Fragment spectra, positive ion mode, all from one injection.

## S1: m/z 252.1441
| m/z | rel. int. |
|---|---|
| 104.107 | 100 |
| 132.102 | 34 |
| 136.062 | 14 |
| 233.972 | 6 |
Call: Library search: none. Formula: undetermined. Low-mass fragments fit 104.107 C5H14NO+. Possible markers: 104.107 (choline). RT 30.2 min.

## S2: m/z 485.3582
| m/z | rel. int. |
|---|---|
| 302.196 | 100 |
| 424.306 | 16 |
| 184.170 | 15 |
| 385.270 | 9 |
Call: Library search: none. Formula: undetermined. RT 30.3 min.

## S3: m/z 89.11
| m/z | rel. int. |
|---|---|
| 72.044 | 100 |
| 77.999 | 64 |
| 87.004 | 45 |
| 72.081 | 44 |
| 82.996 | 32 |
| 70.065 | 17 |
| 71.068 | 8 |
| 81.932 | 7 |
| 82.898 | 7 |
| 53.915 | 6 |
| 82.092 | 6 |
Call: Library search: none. Formula: undetermined. RT 30.4 min.

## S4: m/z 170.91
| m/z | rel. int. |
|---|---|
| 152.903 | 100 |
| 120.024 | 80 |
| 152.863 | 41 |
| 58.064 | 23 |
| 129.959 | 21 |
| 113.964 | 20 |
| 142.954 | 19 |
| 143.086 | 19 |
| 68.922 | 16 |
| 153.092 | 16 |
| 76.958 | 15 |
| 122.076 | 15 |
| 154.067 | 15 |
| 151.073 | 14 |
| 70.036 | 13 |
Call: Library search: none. Formula: undetermined. RT 30.4 min.

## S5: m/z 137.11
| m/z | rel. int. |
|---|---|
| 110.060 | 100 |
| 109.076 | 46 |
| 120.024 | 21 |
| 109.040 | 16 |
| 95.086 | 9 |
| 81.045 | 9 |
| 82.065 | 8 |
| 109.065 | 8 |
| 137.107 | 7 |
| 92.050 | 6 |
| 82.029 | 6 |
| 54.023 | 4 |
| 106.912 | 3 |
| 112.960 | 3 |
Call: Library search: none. Formula: undetermined. RT 30.7 min.

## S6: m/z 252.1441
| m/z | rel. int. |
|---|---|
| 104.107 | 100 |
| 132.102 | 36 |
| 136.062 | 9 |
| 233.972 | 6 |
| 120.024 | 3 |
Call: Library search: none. Formula: undetermined. Low-mass fragments fit 104.107 C5H14NO+. Possible markers: 104.107 (choline). RT 30.8 min.

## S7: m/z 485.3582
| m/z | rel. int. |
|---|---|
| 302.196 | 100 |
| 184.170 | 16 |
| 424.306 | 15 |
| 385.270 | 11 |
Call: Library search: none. Formula: undetermined. RT 30.9 min.

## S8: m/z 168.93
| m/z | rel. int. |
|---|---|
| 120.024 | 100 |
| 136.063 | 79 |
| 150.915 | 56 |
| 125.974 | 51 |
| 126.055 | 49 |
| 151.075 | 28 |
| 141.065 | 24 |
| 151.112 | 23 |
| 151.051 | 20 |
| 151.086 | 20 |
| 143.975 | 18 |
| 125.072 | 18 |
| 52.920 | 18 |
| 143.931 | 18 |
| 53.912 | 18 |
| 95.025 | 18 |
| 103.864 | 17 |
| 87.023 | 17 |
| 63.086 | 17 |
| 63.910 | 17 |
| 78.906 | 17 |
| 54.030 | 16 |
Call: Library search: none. Formula: undetermined. RT 31.0 min.

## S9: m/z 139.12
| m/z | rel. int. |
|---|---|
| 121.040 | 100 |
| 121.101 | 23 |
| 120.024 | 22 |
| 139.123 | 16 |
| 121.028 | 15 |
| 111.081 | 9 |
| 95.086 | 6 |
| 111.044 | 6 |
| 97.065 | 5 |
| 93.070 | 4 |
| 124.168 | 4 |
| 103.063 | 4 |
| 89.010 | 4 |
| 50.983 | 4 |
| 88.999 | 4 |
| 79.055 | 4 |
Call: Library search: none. Formula: undetermined. RT 31.1 min.

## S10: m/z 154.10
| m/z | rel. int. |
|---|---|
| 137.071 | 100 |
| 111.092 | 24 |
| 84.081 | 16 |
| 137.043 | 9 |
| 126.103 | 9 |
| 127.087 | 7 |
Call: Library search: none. Formula: undetermined. RT 31.2 min.

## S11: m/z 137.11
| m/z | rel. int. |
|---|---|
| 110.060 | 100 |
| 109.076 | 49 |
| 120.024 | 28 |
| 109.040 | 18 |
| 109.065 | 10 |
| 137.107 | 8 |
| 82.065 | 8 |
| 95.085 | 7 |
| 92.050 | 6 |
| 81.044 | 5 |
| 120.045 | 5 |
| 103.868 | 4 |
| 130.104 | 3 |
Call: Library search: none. Formula: undetermined. RT 31.4 min.

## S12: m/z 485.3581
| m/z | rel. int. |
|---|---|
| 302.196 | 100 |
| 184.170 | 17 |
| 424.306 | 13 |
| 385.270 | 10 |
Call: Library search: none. Formula: undetermined. RT 31.7 min.

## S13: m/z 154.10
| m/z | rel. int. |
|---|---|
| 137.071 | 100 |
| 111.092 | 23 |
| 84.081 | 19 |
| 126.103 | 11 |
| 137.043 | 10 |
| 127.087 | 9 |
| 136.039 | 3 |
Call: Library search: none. Formula: undetermined. RT 31.8 min.

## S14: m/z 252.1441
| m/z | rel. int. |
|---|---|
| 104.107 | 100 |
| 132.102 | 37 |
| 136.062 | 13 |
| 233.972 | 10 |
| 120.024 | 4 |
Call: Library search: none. Formula: undetermined. Low-mass fragments fit 104.107 C5H14NO+. Possible markers: 104.107 (choline). RT 32.0 min.

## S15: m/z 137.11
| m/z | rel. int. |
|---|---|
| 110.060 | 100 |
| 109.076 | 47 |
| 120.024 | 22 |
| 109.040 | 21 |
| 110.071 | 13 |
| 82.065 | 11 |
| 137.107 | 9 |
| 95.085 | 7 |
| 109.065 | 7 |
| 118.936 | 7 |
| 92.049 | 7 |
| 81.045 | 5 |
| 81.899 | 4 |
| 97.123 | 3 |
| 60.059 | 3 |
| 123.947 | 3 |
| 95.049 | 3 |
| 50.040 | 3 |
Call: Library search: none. Formula: undetermined. RT 32.0 min.

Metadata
Source given for the study: environmental samples
Mass spectrometer: LTQ Orbitrap Velos Pro
Study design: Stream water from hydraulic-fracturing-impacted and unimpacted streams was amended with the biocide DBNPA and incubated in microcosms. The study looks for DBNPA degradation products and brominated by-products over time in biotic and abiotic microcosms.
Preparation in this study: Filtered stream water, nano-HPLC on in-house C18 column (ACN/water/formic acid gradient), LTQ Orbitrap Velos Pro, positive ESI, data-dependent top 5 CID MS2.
Material: stream water
Treatment: DBNPA biocide
Setting: Alex Branch stream
Time: day 14
Microcosm type: abiotic
Health: hydraulic fracturing impacted
Data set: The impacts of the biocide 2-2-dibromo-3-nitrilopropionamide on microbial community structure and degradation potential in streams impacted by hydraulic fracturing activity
